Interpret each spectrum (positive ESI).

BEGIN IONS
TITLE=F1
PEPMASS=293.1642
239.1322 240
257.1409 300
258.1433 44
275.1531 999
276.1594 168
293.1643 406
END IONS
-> Formula candidates: C19H21N2O+ (25% of fragment height). Top candidate: [M+H]+ of C19H20N2O. Mass differences fit H2O to 275.1531. It comes off at 420 s.

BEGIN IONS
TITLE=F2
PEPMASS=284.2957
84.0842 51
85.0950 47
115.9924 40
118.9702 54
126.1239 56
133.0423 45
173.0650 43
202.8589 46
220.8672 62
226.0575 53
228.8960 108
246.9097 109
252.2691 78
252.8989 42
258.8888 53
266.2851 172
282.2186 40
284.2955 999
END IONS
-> Best ion formula, uncertain: C18H38NO+. It comes off at 561 s.

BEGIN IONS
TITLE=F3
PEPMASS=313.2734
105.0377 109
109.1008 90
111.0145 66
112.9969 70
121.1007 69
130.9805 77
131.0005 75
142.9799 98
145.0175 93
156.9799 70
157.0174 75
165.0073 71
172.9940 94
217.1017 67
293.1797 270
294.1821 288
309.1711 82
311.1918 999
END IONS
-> Best ion formula, uncertain: C19H37O3+. Much of the strong signal is not assigned to this ion. It comes off at 474 s.

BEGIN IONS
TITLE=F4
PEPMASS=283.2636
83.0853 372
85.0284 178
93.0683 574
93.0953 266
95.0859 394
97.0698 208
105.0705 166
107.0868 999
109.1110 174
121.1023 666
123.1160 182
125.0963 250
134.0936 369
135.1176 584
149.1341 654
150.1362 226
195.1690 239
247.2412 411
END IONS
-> Best ion formula, uncertain: C18H35O2+. Much of the strong signal is not assigned to this ion. It comes off at 511 s.

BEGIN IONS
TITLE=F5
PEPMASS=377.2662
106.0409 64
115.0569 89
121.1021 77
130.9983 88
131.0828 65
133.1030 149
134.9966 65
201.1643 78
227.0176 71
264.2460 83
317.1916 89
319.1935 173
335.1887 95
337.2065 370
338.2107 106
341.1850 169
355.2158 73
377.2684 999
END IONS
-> Best ion formula, uncertain: C21H38NaO4+. Another ion of the same compound would help confirm this. It comes off at 459 s.

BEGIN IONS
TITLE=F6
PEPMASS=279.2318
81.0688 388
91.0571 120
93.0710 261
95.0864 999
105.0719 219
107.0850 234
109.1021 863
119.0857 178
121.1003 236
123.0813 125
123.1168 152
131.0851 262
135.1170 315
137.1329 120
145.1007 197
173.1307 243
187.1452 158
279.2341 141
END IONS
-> Ion formula C18H31O2+; adduct and structure open. This scan alone may not settle the call. It comes off at 462 s.
Assigned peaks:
95.0864 C7H11+
107.0850 C8H11+
109.1021 C8H13+
119.0857 C9H11+
121.1003 C9H13+
123.0813 C8H11O+
123.1168 C9H15+
131.0851 C10H11+
135.1170 C10H15+
137.1329 C10H17+
145.1007 C11H13+
279.2341 C18H31O2+ precursor

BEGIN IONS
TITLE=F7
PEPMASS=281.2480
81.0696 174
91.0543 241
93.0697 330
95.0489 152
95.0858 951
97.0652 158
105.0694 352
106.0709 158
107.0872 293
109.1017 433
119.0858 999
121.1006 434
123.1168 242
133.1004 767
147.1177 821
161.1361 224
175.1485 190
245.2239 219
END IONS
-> Ion formula C18H33O2+; adduct and structure open. This scan alone may not settle the call. It comes off at 485 s.
Assigned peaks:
81.0696 C6H9+
91.0543 C7H7+
93.0697 C7H9+
95.0489 C6H7O+
95.0858 C7H11+
97.0652 C6H9O+
105.0694 C8H9+
109.1017 C8H13+
119.0858 C9H11+
121.1006 C9H13+
123.1168 C9H15+
133.1004 C10H13+
147.1177 C11H15+

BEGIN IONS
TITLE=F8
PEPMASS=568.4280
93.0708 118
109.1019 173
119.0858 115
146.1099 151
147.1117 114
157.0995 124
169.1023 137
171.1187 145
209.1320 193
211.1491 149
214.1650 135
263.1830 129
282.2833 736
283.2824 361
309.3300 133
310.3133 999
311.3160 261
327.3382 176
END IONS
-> By mass alone: 119.0858 C9H11+, 109.1019 C8H13+. It comes off at 552 s.

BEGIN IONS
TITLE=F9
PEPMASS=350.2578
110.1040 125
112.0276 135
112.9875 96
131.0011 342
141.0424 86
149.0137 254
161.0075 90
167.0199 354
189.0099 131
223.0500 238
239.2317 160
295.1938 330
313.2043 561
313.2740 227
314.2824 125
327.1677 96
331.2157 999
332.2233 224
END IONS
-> Mass differences fit HCl to 314.2824. It comes off at 476 s.

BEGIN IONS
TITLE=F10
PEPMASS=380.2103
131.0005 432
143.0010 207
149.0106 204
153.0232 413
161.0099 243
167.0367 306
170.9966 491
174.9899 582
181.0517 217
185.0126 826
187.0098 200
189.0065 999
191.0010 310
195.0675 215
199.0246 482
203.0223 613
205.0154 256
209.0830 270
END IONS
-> Reads as metal adduct ion. It comes off at 511 s.

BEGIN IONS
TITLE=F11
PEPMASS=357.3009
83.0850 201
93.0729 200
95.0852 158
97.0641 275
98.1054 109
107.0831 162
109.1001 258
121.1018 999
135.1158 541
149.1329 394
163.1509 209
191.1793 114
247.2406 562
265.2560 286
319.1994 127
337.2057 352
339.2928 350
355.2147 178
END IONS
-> Ion C21H41O4+, likely [M+H]+ of C21H40O4; structure open. It comes off at 488 s.

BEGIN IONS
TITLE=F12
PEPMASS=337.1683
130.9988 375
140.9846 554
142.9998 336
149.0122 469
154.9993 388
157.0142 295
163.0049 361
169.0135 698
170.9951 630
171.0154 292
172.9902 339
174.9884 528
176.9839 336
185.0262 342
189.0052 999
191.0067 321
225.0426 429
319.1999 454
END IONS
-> Reads as metal adduct ion. It comes off at 486 s.

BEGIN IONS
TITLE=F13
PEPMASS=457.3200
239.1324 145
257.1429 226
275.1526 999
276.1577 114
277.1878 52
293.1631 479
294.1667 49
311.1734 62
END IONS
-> Formula candidates: C23H45N4O3S+ (70% of fragment height). It comes off at 418 s.

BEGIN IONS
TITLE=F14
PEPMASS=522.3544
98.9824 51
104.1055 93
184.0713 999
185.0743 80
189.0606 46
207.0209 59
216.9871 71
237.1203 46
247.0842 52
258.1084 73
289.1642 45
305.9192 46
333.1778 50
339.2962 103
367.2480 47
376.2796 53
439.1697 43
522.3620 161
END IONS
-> Ion formula C26H53NO7P+; adduct and structure open. It comes off at 403 s.

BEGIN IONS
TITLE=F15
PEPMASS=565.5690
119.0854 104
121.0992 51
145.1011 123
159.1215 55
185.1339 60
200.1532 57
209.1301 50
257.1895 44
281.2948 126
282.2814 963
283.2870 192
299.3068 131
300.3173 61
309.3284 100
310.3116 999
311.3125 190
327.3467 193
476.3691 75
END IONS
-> Ion formula C36H73N2O2+; adduct and structure open. This scan alone may not settle the call. It comes off at 552 s.

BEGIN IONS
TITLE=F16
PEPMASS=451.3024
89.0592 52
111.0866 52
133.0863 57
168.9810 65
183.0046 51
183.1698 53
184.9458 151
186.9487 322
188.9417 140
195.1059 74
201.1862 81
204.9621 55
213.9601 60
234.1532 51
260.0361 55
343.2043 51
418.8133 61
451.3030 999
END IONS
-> By mass alone: 133.0863 C6H13O3+, 89.0592 C4H9O2+. Often a marker: 133.0863 (polyethylene glycol unit), 89.0592 (polyethylene glycol unit); isomers are possible. It comes off at 481 s.

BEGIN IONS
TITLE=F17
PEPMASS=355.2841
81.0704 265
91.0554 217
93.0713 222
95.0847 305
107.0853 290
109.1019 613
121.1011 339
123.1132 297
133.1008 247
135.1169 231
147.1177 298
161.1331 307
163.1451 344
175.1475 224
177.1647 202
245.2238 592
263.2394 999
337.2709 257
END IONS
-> Ion formula C21H39O4+; adduct and structure open. This scan alone may not settle the call. It comes off at 460 s.

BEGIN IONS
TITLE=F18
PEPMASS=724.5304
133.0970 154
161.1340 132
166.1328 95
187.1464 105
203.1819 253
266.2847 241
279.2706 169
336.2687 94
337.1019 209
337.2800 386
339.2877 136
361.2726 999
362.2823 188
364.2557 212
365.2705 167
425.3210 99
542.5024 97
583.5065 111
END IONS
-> Best ion formula, uncertain: C41H75NO7P+. Class: Glycerophospholipids. It comes off at 557 s.
Assigned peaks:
266.2847 C18H36N+
336.2687 C24H34N+
339.2877 C21H39O3+
361.2726 C23H37O3+
583.5065 C39H67O3+

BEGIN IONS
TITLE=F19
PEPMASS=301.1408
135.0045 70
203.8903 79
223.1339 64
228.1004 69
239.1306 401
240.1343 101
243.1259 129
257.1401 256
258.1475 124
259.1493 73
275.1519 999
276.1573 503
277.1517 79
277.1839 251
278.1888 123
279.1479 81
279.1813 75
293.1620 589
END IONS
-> Ion formula C16H22NaO4+; adduct and structure open. Another ion of the same compound would help confirm this. Much of the strong signal is not assigned to this ion. It comes off at 417 s.

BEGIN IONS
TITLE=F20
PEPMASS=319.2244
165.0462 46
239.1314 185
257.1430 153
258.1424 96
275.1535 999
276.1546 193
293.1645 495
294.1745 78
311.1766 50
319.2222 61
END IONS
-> Ion formula C18H32NaO3+; adduct and structure open. Another ion of the same compound would help confirm this. Much of the strong signal is not assigned to this ion. It comes off at 418 s.

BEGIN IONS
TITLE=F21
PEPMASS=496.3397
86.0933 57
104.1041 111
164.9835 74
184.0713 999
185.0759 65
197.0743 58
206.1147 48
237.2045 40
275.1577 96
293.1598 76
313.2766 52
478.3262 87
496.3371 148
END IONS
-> Ion formula C24H51NO7P+; adduct and structure open. It comes off at 394 s.

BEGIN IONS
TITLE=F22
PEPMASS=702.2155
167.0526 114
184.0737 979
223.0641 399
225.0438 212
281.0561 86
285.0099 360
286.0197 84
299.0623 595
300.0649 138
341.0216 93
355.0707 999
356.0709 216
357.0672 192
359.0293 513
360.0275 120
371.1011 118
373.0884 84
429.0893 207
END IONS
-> Reads as siloxane background ion. It comes off at 573 s.

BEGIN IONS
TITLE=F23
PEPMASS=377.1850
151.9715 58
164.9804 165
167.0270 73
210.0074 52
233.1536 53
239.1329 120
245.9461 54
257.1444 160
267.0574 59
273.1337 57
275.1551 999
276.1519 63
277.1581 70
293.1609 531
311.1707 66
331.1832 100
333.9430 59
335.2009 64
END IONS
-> Formula candidates: C15H29N4O5S+ (57% of fragment height). It comes off at 394 s.

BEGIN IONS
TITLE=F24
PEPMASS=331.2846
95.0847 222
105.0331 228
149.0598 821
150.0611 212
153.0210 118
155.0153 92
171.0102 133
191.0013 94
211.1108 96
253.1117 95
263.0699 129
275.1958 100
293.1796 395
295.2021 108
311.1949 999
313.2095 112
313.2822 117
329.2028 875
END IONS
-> Ion formula C19H39O4+; adduct and structure open. This scan alone may not settle the call. Much of the strong signal is not assigned to this ion. It comes off at 473 s.

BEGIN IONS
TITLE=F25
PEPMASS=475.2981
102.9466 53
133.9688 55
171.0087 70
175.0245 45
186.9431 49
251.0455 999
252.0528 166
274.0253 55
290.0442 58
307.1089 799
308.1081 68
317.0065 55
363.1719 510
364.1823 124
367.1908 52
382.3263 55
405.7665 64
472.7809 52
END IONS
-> Tentatively bis(2,4-ditert-butylphenyl) hydrogen phosphate, CC(C)(C)c1ccc(OP(=O)(O)Oc2ccc(C(C)(C)C)cc2C(C)(C)C)c(C(C)(C)C)c1 (C28H43O4P, [M+H]+). Class: Organic phosphoric acids and derivatives. This scan alone may not settle the call. It comes off at 497 s.
Ranked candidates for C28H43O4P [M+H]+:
bis(2,4-ditert-butylphenyl) hydrogen phosphate, CC(C)(C)c1ccc(OP(=O)(O)Oc2ccc(C(C)(C)C)cc2C(C)(C)C)c(C(C)(C)C)c1, p=52%
none of these, p=48%
Assigned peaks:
251.0455 C12H12O4P+
307.1089 C16H20O4P+
363.1719 C20H28O4P+

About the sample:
Sample origin: Homo sapiens
MS platform: maXis
Study design: Untargeted LC-MS/MS metabolomics of human breast milk samples from healthy donors, extracted with methanol-water and run in plates alongside solvent blanks. The deposit is a sample collection without an intervention or group comparison.
Method: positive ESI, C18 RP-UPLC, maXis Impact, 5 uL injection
Extract: methanol-water (4:1)
Material: breast milk
Clinical group: healthy
MassIVE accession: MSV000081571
